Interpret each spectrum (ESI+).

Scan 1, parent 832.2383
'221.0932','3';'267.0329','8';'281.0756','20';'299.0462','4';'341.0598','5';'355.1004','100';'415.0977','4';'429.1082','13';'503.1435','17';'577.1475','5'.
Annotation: Reads as siloxane background ion. A better scan would help confirm this. Confidence 0.93. Observed at 23.4 min.

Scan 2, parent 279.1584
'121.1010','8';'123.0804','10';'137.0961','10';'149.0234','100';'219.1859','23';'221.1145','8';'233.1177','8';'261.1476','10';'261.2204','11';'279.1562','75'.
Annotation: [M+H]+ of C16H22O4; a weak lead is Octyl hydrogen phthalate, CCCCCCCCOC(=O)c1ccccc1C(=O)O or something close to it. Likely class: Benzene and substituted derivatives. Confidence 0.51. Observed at 22.9 min.
Candidates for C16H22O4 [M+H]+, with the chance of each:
  0.16 Dibutyl phthalate, CCCCOC(=O)c1ccccc1C(=O)OCCCC
  0.05 Diisobutyl phthalate, CC(C)COC(=O)c1ccccc1C(=O)OCC(C)C
  0.04 Octyl hydrogen phthalate, CCCCCCCCOC(=O)c1ccccc1C(=O)O
  0.75 not listed
Fragment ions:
  121.1010 C9H13+
  123.0804 C8H11O+
  137.0961 C9H13O+
  149.0234 C8H5O3+
  233.1177 C14H17O3+
  261.1476 C16H21O3+
  279.1562 precursor

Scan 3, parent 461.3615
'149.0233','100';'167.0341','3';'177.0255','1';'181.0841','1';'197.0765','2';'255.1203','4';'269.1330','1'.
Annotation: Ion C29H49O4+, likely [M+H]+ of C29H48O4; structure open. Confidence 0.98. Observed at 25.1 min.
Candidates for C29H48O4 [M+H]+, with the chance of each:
  0.23 1-O-decyl 2-O-undecyl benzene-1,2-dicarboxylate, CCCCCCCCCCCOC(=O)c1ccccc1C(=O)OCCCCCCCCCC
  0.11 2-henicosoxycarbonylbenzoic acid, CCCCCCCCCCCCCCCCCCCCCOC(=O)c1ccccc1C(=O)O
  0.66 not listed
Fragment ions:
  149.0233 C8H5O3+

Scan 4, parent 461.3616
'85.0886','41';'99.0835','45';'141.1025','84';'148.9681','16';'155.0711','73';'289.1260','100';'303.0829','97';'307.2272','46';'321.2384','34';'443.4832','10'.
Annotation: Composition C29H49O4+; not identified further. A better scan would help confirm this. Much of the strong signal is not assigned to this ion. Observed at 24.5 min.

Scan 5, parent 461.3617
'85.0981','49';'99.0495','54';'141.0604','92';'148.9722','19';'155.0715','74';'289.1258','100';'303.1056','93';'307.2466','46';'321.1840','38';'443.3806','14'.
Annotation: Composition C29H49O4+; not identified further. A better scan would help confirm this. Much of the strong signal is not assigned to this ion. Observed at 24.1 min.

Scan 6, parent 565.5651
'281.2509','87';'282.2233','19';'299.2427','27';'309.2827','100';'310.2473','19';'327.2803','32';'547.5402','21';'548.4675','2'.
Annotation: Composition C36H73N2O2+; not identified further. A better scan would help confirm this. Much of the strong signal is not assigned to this ion. Observed at 22.7 min.

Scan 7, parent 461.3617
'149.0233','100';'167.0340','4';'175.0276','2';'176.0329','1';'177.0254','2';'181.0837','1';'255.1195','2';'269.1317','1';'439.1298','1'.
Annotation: Ion C29H49O4+, likely [M+H]+ of C29H48O4; structure open. Likely class: Benzene and substituted derivatives. Confidence 0.98. Observed at 25.3 min.
Candidates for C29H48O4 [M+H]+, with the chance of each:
  0.23 1-O-decyl 2-O-undecyl benzene-1,2-dicarboxylate, CCCCCCCCCCCOC(=O)c1ccccc1C(=O)OCCCCCCCCCC
  0.11 2-henicosoxycarbonylbenzoic acid, CCCCCCCCCCCCCCCCCCCCCOC(=O)c1ccccc1C(=O)O
  0.66 not listed
Fragment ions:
  149.0233 C8H5O3+

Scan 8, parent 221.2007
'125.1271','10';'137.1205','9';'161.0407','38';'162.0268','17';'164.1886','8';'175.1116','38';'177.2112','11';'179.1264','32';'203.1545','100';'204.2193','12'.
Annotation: Neutral losses: CO2 to 177.2112. Observed at 24.1 min.

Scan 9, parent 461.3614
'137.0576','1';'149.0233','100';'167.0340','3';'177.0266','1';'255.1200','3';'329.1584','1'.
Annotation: Ion C29H49O4+, likely [M+H]+ of C29H48O4; structure open. Confidence 0.98. Observed at 23.5 min.
Candidates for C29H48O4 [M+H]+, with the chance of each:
  0.23 1-O-decyl 2-O-undecyl benzene-1,2-dicarboxylate, CCCCCCCCCCCOC(=O)c1ccccc1C(=O)OCCCCCCCCCC
  0.11 2-henicosoxycarbonylbenzoic acid, CCCCCCCCCCCCCCCCCCCCCOC(=O)c1ccccc1C(=O)O
  0.66 not listed
Fragment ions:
  149.0233 C8H5O3+

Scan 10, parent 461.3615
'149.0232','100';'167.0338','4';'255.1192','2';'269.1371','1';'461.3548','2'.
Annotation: Ion C29H49O4+, likely [M+H]+ of C29H48O4; structure open. Confidence 0.98. Observed at 22.8 min.
Candidates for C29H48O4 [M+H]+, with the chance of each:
  0.23 1-O-decyl 2-O-undecyl benzene-1,2-dicarboxylate, CCCCCCCCCCCOC(=O)c1ccccc1C(=O)OCCCCCCCCCC
  0.11 2-henicosoxycarbonylbenzoic acid, CCCCCCCCCCCCCCCCCCCCCOC(=O)c1ccccc1C(=O)O
  0.66 not listed
Fragment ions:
  149.0232 C8H5O3+

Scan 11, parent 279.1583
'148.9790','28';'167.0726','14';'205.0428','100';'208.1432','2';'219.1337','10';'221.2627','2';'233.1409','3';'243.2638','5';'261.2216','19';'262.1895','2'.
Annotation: Composition C16H23O4+; not identified further. A better scan would help confirm this. Much of the strong signal is not assigned to this ion. Observed at 23.8 min.

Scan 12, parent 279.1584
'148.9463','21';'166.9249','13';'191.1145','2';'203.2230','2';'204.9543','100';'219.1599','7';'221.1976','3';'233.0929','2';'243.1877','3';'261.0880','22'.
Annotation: Composition C16H23O4+; not identified further. A better scan would help confirm this. Much of the strong signal is not assigned to this ion. Observed at 22.9 min.

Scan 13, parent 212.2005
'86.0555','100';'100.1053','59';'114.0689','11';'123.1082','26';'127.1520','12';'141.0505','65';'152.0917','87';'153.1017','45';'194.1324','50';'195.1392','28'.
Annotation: Ion formula probably C13H26NO+. Much of the strong signal is not assigned to this ion. Observed at 25.3 min.

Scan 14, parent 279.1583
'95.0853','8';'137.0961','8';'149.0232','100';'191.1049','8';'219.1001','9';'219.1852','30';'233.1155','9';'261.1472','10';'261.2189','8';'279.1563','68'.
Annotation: Ion C16H23O4+, likely [M+H]+ of C16H22O4; structure open. Confidence 1.00. Observed at 25.1 min.
Candidates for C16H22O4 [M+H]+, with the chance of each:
  0.30 Dibutyl phthalate, CCCCOC(=O)c1ccccc1C(=O)OCCCC
  0.04 Diisobutyl phthalate, CC(C)COC(=O)c1ccccc1C(=O)OCC(C)C
  0.66 not listed
Fragment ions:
  95.0853 C7H11+
  137.0961 C9H13O+
  149.0232 C8H5O3+
  219.1001 C13H15O3+
  233.1155 C14H17O3+
  261.1472 C16H21O3+
  279.1563 precursor

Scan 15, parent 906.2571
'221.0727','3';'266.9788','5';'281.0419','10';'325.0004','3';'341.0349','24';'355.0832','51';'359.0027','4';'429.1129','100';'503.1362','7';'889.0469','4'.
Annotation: Reads as siloxane background ion. A better scan would help confirm this. Confidence 0.93. Observed at 24.0 min.

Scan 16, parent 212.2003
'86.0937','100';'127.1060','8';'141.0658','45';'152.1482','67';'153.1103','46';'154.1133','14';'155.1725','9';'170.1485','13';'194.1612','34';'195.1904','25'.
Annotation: Ion formula probably C13H26NO+. Much of the strong signal is not assigned to this ion. Observed at 24.2 min.

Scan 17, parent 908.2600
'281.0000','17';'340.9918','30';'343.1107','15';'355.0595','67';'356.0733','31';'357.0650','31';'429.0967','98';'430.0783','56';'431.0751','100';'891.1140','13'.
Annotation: Reads as siloxane background ion. A better scan would help confirm this. Confidence 0.93. Observed at 24.0 min.

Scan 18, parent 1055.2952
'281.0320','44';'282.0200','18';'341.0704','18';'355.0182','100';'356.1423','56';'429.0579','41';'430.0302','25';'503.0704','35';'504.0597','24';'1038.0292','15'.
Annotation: Reads as siloxane background ion. A better scan would help confirm this. Confidence 0.93. Observed at 25.0 min.

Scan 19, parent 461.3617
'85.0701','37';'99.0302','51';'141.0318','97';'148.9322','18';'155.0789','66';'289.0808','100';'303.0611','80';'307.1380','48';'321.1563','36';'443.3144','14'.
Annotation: Composition C29H49O4+; not identified further. A better scan would help confirm this. Much of the strong signal is not assigned to this ion. Observed at 25.3 min.

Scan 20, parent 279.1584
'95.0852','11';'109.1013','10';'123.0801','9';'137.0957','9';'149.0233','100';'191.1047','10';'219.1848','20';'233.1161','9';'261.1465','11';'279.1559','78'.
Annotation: Ion C16H23O4+, likely [M+H]+ of C16H22O4; structure open. Likely class: Benzene and substituted derivatives. Confidence 1.00. Observed at 23.1 min.
Candidates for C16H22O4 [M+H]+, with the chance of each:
  0.16 Dibutyl phthalate, CCCCOC(=O)c1ccccc1C(=O)OCCCC
  0.11 Octyl hydrogen phthalate, CCCCCCCCOC(=O)c1ccccc1C(=O)O
  0.05 MEHP, CCCCC(CC)COC(=O)c1ccccc1C(=O)O
  0.03 Diisobutyl phthalate, CC(C)COC(=O)c1ccccc1C(=O)OCC(C)C
  0.65 not listed
Fragment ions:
  95.0852 C7H11+
  109.1013 C8H13+
  123.0801 C8H11O+
  137.0957 C9H13O+
  149.0233 C8H5O3+
  233.1161 C14H17O3+
  261.1465 C16H21O3+
  279.1559 precursor

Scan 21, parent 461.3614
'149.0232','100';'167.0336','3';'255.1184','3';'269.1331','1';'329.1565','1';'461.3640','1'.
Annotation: Ion C29H49O4+, likely [M+H]+ of C29H48O4; structure open. Confidence 0.98. Observed at 22.5 min.
Candidates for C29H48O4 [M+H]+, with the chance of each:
  0.23 1-O-decyl 2-O-undecyl benzene-1,2-dicarboxylate, CCCCCCCCCCCOC(=O)c1ccccc1C(=O)OCCCCCCCCCC
  0.11 2-henicosoxycarbonylbenzoic acid, CCCCCCCCCCCCCCCCCCCCCOC(=O)c1ccccc1C(=O)O
  0.66 not listed
Fragment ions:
  149.0232 C8H5O3+
  461.3640 precursor

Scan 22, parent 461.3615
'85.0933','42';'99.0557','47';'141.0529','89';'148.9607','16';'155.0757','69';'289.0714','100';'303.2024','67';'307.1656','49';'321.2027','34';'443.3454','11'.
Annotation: Composition C29H49O4+; not identified further. A better scan would help confirm this. Much of the strong signal is not assigned to this ion. Observed at 22.9 min.

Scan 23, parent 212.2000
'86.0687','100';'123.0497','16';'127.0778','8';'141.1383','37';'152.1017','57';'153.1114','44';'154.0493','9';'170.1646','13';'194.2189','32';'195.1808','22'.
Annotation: Ion formula probably C13H26NO+. A better scan would help confirm this. Much of the strong signal is not assigned to this ion. Observed at 24.9 min.

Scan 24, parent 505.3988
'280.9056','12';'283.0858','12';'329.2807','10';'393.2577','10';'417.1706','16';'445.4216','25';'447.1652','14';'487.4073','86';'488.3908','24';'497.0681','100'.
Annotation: Ion formula probably C30H53N2O4+. A better scan would help confirm this. Much of the strong signal is not assigned to this ion. Observed at 24.9 min.

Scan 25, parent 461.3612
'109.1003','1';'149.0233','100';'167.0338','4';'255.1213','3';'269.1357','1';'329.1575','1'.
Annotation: Ion C29H49O4+, likely [M+H]+ of C29H48O4; structure open. Confidence 0.98. Observed at 24.3 min.
Candidates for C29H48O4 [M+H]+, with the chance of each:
  0.23 1-O-decyl 2-O-undecyl benzene-1,2-dicarboxylate, CCCCCCCCCCCOC(=O)c1ccccc1C(=O)OCCCCCCCCCC
  0.11 2-henicosoxycarbonylbenzoic acid, CCCCCCCCCCCCCCCCCCCCCOC(=O)c1ccccc1C(=O)O
  0.66 not listed
Fragment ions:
  149.0233 C8H5O3+
  167.0338 C8H7O4+

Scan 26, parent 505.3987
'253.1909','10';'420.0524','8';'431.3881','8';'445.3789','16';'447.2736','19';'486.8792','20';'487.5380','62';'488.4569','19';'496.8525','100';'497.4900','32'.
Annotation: Ion formula probably C30H53N2O4+. A better scan would help confirm this. Much of the strong signal is not assigned to this ion. Observed at 24.8 min.

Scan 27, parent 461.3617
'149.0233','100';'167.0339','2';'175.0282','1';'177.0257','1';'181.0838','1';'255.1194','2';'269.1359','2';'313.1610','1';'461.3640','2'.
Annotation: Ion C29H49O4+, likely [M+H]+ of C29H48O4; structure open. Confidence 0.98. Observed at 24.1 min.
Candidates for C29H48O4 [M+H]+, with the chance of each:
  0.23 1-O-decyl 2-O-undecyl benzene-1,2-dicarboxylate, CCCCCCCCCCCOC(=O)c1ccccc1C(=O)OCCCCCCCCCC
  0.11 2-henicosoxycarbonylbenzoic acid, CCCCCCCCCCCCCCCCCCCCCOC(=O)c1ccccc1C(=O)O
  0.66 not listed
Fragment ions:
  149.0233 C8H5O3+
  461.3640 precursor

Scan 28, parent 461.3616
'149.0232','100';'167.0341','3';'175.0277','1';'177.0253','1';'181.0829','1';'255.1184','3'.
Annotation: Ion C29H49O4+, likely [M+H]+ of C29H48O4; structure open. Confidence 0.98. Observed at 24.5 min.
Candidates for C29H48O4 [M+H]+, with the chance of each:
  0.23 1-O-decyl 2-O-undecyl benzene-1,2-dicarboxylate, CCCCCCCCCCCOC(=O)c1ccccc1C(=O)OCCCCCCCCCC
  0.11 2-henicosoxycarbonylbenzoic acid, CCCCCCCCCCCCCCCCCCCCCOC(=O)c1ccccc1C(=O)O
  0.66 not listed
Fragment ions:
  149.0232 C8H5O3+

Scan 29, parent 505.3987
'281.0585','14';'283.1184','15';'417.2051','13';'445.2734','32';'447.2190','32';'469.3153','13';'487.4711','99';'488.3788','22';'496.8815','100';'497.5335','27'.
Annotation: Ion formula probably C30H53N2O4+. A better scan would help confirm this. Much of the strong signal is not assigned to this ion. Observed at 24.6 min.

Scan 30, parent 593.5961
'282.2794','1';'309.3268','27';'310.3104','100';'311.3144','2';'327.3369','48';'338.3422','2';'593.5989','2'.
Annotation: [M+H]+ of C38H76N2O2; probably CCCCCCCCCCCCCCCCCC(=O)NCCNC(=O)CCCCCCCCCCCCCCCCC or a near isomer. Likely class: Fatty Acyls. Confidence 0.75. Observed at 23.8 min.
Candidates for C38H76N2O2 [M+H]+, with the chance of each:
  0.75 CCCCCCCCCCCCCCCCCC(=O)NCCNC(=O)CCCCCCCCCCCCCCCCC
  0.25 not listed
Fragment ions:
  309.3268 C20H41N2+
  310.3104 C20H40NO+
  327.3369 C20H43N2O+
  593.5989 precursor

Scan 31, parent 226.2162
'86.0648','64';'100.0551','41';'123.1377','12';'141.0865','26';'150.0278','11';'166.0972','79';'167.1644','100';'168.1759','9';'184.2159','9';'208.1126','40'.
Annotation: Ion formula probably C14H28NO+. Much of the strong signal is not assigned to this ion. Observed at 23.0 min.

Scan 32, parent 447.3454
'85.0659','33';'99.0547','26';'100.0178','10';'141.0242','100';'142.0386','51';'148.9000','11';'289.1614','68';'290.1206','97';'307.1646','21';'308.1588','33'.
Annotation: Ion formula probably C28H47O4+. A better scan would help confirm this. Much of the strong signal is not assigned to this ion. Observed at 24.7 min.

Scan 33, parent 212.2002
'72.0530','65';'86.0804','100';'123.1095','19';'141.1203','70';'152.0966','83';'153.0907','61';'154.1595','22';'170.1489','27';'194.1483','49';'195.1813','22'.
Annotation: Ion formula probably C13H26NO+. Much of the strong signal is not assigned to this ion. Observed at 24.7 min.

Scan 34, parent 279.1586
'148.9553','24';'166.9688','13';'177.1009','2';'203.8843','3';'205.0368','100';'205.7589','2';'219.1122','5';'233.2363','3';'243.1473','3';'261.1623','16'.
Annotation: Composition C16H23O4+; not identified further. A better scan would help confirm this. Much of the strong signal is not assigned to this ion. Observed at 24.8 min.

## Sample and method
Instrument: LTQ Velos ETD
Method: LC-MS/MS lipidomics, positive mode
Run type: blank
Title: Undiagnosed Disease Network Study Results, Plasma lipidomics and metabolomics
